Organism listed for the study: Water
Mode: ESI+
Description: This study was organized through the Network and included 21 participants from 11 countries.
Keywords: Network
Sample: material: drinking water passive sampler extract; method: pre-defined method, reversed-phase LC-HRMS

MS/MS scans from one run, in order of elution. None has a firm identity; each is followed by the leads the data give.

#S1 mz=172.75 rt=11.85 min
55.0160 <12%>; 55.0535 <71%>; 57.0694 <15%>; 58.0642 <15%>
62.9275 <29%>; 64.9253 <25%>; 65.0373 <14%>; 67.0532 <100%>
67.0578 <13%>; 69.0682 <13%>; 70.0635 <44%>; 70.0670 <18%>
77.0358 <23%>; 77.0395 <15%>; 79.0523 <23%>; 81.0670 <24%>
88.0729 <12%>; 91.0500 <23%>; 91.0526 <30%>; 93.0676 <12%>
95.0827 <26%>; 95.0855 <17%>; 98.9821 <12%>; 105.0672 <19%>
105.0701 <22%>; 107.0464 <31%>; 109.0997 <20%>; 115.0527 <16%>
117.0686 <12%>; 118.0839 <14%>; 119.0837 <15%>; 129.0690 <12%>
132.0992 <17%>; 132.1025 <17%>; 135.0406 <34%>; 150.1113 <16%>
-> Not annotated.

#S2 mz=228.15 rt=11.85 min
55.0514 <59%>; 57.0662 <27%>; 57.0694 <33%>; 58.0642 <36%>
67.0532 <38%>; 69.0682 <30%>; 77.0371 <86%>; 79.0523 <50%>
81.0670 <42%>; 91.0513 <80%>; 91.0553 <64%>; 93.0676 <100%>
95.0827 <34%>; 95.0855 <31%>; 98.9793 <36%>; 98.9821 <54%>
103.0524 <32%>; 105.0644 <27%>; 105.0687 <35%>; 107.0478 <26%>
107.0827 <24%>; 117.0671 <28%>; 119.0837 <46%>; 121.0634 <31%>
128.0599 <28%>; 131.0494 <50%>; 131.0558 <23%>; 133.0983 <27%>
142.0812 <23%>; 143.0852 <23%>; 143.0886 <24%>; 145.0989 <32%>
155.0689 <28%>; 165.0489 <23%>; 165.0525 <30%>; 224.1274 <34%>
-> Small ions: 143.0852 C11H11+, 95.0855 C7H11+.

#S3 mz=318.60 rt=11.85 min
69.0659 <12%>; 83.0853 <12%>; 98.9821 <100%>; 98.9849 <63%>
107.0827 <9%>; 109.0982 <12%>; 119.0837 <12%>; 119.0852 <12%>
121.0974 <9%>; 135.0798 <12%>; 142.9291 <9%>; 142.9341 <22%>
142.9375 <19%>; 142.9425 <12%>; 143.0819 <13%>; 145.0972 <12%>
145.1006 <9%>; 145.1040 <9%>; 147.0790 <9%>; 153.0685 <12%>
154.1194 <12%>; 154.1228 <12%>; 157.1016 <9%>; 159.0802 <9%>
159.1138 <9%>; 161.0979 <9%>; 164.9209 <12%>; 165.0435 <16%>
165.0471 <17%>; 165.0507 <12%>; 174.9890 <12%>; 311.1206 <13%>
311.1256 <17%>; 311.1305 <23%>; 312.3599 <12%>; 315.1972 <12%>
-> Small ions: 83.0853 C6H11+.

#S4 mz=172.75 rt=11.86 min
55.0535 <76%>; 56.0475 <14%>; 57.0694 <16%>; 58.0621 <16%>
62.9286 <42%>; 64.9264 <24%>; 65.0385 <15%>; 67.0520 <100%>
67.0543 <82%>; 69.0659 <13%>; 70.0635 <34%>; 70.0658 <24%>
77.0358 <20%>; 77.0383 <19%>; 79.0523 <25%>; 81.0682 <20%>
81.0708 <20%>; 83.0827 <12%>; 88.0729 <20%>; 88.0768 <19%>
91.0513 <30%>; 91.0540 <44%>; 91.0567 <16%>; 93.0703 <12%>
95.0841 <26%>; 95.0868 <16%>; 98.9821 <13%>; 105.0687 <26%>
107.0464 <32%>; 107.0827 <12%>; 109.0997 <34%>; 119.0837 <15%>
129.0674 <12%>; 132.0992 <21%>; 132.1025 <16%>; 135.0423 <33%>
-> No annotation.

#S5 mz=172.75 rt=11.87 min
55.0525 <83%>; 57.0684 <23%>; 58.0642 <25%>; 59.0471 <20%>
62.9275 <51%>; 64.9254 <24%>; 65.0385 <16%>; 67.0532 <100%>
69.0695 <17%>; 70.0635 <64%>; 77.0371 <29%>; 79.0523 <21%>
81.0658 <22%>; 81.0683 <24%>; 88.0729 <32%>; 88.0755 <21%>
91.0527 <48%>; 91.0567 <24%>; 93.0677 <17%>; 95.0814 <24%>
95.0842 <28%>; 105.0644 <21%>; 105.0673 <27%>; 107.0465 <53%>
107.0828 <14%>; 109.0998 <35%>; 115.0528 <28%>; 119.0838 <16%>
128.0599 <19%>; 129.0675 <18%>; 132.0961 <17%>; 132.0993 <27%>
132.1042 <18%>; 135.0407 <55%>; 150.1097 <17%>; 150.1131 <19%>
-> Unknown.

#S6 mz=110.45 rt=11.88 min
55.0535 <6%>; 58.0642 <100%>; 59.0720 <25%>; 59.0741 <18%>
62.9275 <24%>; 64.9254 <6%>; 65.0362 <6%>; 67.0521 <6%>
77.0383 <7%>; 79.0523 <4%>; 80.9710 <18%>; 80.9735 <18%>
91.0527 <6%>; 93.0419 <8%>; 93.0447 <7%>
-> Not annotated.

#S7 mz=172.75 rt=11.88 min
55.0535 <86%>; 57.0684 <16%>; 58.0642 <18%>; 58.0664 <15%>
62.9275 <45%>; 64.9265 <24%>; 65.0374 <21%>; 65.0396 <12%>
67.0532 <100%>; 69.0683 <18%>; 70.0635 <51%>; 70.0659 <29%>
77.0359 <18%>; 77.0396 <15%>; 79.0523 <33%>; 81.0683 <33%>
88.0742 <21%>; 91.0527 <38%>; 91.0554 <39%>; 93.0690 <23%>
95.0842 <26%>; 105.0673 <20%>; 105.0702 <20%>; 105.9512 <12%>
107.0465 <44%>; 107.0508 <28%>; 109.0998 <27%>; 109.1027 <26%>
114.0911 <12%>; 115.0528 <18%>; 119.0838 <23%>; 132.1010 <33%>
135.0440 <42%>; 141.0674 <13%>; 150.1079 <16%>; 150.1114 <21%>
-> Not annotated.

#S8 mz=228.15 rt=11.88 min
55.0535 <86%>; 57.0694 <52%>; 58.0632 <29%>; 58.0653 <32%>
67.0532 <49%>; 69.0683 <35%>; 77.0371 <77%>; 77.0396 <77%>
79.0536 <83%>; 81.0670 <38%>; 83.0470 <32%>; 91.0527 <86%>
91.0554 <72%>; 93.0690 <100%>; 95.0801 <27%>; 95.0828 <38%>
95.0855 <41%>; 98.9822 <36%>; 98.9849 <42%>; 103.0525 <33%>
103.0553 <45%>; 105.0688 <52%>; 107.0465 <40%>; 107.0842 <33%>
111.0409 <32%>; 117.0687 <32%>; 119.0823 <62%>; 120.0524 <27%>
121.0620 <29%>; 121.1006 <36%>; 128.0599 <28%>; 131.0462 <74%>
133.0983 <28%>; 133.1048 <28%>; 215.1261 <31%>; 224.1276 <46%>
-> Small ions: 95.0855 C7H11+, 58.0653 C3H8N+, 57.0694 C4H9+.

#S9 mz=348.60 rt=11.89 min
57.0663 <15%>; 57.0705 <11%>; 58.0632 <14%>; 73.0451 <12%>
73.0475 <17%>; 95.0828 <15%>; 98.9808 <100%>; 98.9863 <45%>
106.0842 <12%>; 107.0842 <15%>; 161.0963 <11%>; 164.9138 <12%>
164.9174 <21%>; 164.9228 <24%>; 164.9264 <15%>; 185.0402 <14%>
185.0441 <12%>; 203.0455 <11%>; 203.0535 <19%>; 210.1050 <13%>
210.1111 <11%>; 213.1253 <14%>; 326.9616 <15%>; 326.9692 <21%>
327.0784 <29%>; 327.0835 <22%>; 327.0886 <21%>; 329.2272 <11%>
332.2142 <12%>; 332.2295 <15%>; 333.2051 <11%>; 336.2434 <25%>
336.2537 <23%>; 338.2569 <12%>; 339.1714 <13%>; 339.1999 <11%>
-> Not annotated.

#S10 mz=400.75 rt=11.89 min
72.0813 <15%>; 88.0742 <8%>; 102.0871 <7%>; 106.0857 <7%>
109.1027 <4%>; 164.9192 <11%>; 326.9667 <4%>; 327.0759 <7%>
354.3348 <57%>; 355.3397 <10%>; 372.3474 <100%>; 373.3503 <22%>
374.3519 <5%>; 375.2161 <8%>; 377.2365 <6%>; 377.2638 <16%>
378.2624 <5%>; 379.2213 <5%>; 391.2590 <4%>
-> Small ions: 72.0813 C4H10N+.

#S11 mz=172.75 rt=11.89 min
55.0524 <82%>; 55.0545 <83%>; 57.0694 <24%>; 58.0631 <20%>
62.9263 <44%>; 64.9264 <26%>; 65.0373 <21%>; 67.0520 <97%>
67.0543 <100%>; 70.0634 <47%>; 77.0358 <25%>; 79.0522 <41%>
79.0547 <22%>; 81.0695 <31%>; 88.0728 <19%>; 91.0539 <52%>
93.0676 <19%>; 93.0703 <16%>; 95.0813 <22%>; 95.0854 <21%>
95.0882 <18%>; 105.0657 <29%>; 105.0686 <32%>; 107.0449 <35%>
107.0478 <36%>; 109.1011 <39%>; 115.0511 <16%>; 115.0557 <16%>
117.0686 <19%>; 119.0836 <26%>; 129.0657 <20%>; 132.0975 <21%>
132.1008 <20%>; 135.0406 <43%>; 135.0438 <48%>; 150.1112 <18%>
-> No annotation.

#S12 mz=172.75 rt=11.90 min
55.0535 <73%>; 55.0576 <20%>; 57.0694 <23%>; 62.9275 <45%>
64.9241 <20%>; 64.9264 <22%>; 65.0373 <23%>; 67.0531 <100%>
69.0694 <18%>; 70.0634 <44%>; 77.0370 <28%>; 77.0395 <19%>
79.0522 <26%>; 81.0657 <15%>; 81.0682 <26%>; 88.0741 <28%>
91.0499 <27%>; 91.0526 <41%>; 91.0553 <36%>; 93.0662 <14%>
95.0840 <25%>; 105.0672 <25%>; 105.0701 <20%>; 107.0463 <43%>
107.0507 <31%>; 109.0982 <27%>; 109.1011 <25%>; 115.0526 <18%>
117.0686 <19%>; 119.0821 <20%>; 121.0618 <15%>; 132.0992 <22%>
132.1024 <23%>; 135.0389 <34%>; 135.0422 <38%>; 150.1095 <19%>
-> No confident match or formula.

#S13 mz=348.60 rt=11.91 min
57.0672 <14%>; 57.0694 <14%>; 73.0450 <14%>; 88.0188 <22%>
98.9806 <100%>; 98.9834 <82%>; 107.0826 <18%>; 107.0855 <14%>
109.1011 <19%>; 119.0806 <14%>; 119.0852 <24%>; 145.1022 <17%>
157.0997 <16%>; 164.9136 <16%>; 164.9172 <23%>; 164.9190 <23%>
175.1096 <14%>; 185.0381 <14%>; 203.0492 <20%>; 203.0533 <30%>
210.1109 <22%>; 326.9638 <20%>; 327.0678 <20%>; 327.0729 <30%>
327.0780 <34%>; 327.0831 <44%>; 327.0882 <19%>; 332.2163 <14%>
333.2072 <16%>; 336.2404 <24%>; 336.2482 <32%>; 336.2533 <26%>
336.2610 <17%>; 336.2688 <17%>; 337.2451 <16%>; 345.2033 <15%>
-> Small ions: 119.0852 C9H11+, 109.1011 C8H13+, 107.0855 C8H11+.

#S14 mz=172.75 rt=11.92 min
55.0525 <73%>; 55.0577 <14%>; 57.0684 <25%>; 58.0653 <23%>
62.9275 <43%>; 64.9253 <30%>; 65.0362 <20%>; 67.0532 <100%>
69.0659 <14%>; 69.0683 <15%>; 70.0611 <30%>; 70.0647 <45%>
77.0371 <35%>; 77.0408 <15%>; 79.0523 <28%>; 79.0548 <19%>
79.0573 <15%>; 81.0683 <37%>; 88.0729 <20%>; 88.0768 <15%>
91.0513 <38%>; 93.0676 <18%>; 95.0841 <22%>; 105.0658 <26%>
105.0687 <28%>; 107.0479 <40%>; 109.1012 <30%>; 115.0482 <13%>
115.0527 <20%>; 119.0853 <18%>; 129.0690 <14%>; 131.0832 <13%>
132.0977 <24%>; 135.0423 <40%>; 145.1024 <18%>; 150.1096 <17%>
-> No annotation.

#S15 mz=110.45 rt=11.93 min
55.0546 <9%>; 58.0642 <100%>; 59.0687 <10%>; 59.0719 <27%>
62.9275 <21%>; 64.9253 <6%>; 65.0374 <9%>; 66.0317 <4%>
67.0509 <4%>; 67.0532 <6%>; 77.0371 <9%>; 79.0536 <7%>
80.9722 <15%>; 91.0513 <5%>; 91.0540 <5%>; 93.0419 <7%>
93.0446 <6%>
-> Unknown.

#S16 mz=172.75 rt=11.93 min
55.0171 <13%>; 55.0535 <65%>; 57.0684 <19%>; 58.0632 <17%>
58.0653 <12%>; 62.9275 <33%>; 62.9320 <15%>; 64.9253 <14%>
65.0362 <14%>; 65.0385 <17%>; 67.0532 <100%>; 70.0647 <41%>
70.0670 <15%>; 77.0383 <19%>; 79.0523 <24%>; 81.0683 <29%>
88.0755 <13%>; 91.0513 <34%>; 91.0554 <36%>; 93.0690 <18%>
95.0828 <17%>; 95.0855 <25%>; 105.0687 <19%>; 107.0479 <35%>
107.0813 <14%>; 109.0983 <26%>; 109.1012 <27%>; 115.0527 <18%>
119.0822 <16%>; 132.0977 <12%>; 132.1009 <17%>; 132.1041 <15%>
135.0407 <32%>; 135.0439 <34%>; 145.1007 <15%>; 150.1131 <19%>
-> No annotation.
